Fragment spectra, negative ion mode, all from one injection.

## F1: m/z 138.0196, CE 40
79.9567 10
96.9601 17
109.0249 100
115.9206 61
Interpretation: Composition C6H4NO3-; not identified further. Much of the strong signal is not assigned to this ion. It comes off at 24.5 min.

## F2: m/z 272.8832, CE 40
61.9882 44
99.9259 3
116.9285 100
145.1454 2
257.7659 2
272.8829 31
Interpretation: Likely inorganic or metal-containing ion. Estimated probability 0.65. The spectrum may be mixed. It comes off at 24.5 min.

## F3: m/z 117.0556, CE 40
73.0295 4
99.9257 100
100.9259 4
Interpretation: Composition C5H9O3-; not identified further. Another ion of the same compound would help confirm this. The spectrum may be mixed. It comes off at 24.5 min.

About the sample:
MS platform: Thermo Q Exactive HF-X Orbitrap
Preparation in this study: Tissue (10 mg) extracted in 80% methanol with heavy-labelled internal standards; HILIC ZIC-pHILIC pH 9; Q Exactive HF-X, positive/negative polarity switching, full MS; pooled QC injected regularly.
Method: data-dependent MS/MS, negative mode
Run type: pooled QC
Sample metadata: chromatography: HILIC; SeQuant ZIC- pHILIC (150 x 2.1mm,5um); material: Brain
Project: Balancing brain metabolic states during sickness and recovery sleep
